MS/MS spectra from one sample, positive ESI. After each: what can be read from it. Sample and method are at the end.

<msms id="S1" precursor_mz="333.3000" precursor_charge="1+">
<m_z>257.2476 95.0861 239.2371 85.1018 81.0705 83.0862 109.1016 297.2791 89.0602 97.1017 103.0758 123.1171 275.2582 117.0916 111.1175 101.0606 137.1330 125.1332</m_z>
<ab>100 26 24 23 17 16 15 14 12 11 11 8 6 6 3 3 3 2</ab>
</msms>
Ion formula probably C19H41O4+. This ion alone may not settle the call. tR 3 s.
Peak formulas, by exact mass: 81.0705 C6H9+; 83.0862 C6H11+; 85.1018 C6H13+; 95.0861 C7H11+; 97.1017 C7H13+; 103.0758 C5H11O2+; 109.1016 C8H13+; 117.0916 C6H13O2+; 123.1171 C9H15+; 239.2371 C16H31O+ loss of C3H10O3; 257.2476 C16H33O2+ loss of C3H8O2; 275.2582 C16H35O3+ loss of C3H6O; 297.2791 C19H37O2+ loss of 2 H2O

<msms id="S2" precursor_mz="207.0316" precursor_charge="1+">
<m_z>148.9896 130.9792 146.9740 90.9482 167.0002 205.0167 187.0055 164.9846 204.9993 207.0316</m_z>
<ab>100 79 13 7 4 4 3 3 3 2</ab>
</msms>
Likely iron adduct ion: FeC6H15O4+. tR 5 s.

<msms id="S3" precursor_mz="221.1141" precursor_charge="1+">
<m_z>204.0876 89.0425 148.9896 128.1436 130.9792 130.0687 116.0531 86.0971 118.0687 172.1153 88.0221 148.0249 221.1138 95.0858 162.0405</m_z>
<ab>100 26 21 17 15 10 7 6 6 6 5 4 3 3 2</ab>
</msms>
[M+H]+ of C9H20N2S2; best candidate, uncertain: amino N,N-dibutylcarbamodithioate, CCCCN(CCCC)C(=S)SN. tR 9 s.
Ranked candidates for C9H20N2S2 [M+H]+: amino N,N-dibutylcarbamodithioate, CCCCN(CCCC)C(=S)SN, p=59%; something else, p=41%
Peak formulas, by exact mass: 86.0971 C5H12N+; 88.0221 C3H6NS+; 89.0425 C4H9S+; 116.0531 C5H10NS+; 118.0687 C5H12NS+; 128.1436 C8H18N+ loss of CH3NS2; 130.0687 C6H12NS+ loss of C3H9NS; 148.0249 C5H10NS2+ loss of C4H11N; 172.1153 C9H18NS+ loss of H3NS; 204.0876 C9H18NS2+ loss of NH3; 221.1138 C9H21N2S2+ precursor

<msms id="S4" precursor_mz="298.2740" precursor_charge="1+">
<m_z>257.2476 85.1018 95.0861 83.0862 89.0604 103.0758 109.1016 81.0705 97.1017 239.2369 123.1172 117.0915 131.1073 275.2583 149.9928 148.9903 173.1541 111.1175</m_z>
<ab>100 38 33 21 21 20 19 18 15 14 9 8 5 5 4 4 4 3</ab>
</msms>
Ion formula C18H36NO2+; adduct and structure open. A better scan would help confirm this. tR 10 s.
Peak formulas, by exact mass: 81.0705 C6H9+; 83.0862 C6H11+; 85.1018 C6H13+; 95.0861 C7H11+; 97.1017 C7H13+; 103.0758 C5H11O2+; 109.1016 C8H13+; 117.0915 C6H13O2+; 123.1172 C9H15+; 131.1073 C7H15O2+; 239.2369 C16H31O+ loss of C2H5NO; 257.2476 C16H33O2+ loss of C2H3N

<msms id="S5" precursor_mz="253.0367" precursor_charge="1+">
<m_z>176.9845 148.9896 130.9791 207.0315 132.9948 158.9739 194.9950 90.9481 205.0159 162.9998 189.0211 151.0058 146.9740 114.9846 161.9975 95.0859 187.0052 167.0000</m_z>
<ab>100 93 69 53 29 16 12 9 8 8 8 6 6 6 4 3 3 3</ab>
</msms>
Likely iron adduct ion: FeC7H17O6+. tR 15 s.

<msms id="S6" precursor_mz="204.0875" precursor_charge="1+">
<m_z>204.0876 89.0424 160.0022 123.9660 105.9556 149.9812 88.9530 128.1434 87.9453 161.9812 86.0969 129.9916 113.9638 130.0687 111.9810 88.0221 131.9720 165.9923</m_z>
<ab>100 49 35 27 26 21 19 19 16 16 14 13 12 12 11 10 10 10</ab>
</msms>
Ion formula probably C9H18NS2+. This ion alone may not settle the call. tR 17 s.

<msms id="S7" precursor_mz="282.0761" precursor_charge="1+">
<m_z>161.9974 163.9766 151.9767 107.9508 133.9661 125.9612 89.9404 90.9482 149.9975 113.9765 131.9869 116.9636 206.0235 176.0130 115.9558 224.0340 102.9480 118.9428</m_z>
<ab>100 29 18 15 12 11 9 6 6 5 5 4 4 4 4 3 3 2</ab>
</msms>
Likely iron adduct ion: FeC9H22O6+. tR 17 s.

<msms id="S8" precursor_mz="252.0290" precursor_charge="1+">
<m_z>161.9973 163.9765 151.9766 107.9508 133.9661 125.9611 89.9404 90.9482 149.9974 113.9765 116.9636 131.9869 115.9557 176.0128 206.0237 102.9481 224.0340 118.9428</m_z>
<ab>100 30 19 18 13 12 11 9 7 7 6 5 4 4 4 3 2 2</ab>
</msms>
Likely inorganic or metal-containing ion. tR 17 s.

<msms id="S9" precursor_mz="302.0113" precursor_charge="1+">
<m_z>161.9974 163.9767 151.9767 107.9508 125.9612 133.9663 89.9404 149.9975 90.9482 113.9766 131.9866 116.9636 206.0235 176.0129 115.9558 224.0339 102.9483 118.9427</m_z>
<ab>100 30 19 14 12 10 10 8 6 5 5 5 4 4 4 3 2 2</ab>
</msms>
Likely inorganic or metal-containing ion. tR 17 s.

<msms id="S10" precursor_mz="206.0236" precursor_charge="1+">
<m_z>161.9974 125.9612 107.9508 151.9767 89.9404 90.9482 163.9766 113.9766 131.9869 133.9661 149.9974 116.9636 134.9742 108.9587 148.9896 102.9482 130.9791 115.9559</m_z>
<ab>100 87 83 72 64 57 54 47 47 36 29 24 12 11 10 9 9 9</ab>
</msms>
Likely iron adduct ion: FeC6H14O4+. tR 17 s.

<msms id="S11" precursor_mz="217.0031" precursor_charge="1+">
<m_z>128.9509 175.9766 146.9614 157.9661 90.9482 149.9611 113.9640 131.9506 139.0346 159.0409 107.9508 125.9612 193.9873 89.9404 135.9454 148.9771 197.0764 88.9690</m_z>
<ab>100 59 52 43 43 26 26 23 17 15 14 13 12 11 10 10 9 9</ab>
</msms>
Likely inorganic or metal-containing ion. tR 17 s.

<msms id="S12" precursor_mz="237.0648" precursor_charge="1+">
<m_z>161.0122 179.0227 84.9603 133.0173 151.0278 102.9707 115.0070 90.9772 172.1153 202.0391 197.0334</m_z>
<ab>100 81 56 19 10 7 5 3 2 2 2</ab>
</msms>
Likely calcium adduct ion: CaC7H17O6+. tR 18 s.

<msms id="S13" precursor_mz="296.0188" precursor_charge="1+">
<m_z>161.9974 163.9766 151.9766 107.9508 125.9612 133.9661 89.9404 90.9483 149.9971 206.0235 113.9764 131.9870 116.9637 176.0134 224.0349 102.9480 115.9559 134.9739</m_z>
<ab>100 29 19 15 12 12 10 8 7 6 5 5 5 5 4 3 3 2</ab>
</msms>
Likely inorganic or metal-containing ion. tR 18 s.

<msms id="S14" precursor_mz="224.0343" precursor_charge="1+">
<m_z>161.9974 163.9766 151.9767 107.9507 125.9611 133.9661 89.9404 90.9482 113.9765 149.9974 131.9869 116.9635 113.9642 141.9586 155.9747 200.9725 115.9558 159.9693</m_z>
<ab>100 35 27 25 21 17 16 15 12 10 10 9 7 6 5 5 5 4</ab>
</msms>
Likely inorganic or metal-containing ion. tR 18 s.

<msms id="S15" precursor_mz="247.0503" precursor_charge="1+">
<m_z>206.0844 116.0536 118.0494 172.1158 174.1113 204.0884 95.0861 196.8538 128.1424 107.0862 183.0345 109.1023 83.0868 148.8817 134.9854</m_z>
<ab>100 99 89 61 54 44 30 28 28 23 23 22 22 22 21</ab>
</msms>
Losses from the precursor: CH2O2 + H2O to 183.0345. Formula: undetermined. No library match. tR 18 s.

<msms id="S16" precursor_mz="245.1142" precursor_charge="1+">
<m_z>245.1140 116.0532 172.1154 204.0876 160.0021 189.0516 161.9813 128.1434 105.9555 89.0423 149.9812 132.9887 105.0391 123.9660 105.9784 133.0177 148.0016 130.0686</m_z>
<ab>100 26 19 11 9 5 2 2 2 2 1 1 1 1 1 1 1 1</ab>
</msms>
Ion formula probably C11H21N2S2+. tR 25 s.
Peak formulas, by exact mass: 89.0423 C4H9S+; 105.9784 C2H4NS2+; 116.0532 C5H10NS+; 128.1434 C8H18N+; 132.9887 C3H5N2S2+; 172.1154 C9H18NS+ loss of C2H3NS; 189.0516 C7H13N2S2+ loss of C4H8; 204.0876 C9H18NS2+ loss of C2H3N; 245.1140 C11H21N2S2+ precursor

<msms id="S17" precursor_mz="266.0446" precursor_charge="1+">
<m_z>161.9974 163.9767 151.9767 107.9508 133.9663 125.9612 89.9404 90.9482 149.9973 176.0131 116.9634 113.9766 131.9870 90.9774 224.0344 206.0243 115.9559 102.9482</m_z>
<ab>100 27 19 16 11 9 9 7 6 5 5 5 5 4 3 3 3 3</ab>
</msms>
Likely inorganic or metal-containing ion. tR 29 s.

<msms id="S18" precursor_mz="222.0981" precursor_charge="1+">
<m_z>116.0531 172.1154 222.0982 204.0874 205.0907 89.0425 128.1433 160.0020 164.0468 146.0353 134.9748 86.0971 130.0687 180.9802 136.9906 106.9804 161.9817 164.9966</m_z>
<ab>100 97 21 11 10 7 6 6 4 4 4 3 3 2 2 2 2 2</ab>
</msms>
C9H20NOS2+; most likely C9H19NOS2 as [M+H]+. No structure assigned. tR 34 s.
Ranked candidates for C9H19NOS2 [M+H]+: hydroxy N,N-dibutylcarbamodithioate, CCCCN(CCCC)C(=S)SO, p=42%; something else, p=58%
Peak formulas, by exact mass: 89.0425 C4H9S+; 116.0531 C5H10NS+; 128.1433 C8H18N+ loss of CH2OS2; 172.1154 C9H18NS+ loss of H2OS; 204.0874 C9H18NS2+ loss of H2O; 222.0982 C9H20NOS2+ precursor

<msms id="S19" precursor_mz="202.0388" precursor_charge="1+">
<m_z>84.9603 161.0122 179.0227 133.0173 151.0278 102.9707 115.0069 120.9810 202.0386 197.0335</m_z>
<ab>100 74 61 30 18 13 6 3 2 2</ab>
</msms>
Likely calcium adduct ion: CaC6H12NO4+. tR 44 s.

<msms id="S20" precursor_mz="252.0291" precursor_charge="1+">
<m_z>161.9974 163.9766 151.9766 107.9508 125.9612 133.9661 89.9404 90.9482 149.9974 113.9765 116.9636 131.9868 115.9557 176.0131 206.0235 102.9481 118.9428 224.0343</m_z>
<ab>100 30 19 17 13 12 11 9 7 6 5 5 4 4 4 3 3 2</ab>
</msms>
Likely inorganic or metal-containing ion. tR 47 s.

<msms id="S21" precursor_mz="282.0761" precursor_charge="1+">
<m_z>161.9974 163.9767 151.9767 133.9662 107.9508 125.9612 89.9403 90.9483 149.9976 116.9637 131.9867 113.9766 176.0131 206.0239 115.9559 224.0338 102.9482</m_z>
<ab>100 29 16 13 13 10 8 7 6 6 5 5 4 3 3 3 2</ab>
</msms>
Likely iron adduct ion: FeC9H22O6+. tR 50 s.

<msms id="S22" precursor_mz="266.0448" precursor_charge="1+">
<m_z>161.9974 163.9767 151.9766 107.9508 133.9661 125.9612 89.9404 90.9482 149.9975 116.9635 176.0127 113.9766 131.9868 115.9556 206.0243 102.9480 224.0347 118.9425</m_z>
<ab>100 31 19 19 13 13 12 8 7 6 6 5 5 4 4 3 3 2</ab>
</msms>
Likely inorganic or metal-containing ion. tR 51 s.

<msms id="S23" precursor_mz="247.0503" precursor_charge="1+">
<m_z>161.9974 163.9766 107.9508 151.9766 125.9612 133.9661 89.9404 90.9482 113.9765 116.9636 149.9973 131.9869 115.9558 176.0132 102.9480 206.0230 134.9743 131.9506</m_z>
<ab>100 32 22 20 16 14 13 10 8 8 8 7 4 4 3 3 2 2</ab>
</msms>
Likely inorganic or metal-containing ion. tR 52 s.

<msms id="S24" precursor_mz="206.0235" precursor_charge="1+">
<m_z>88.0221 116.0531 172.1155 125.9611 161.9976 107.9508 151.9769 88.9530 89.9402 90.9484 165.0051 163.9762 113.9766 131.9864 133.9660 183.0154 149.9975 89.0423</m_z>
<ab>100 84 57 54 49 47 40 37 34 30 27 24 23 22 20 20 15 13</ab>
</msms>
Likely iron adduct ion: FeC6H14O4+. tR 64 s.

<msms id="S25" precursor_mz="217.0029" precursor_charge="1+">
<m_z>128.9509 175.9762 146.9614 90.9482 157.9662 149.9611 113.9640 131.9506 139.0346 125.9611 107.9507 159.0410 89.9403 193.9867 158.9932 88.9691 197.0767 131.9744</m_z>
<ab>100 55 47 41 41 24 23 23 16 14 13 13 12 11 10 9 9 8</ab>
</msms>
Likely inorganic or metal-containing ion. tR 68 s.

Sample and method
Acquired on: Q-Exactive
Run type: blank
Study: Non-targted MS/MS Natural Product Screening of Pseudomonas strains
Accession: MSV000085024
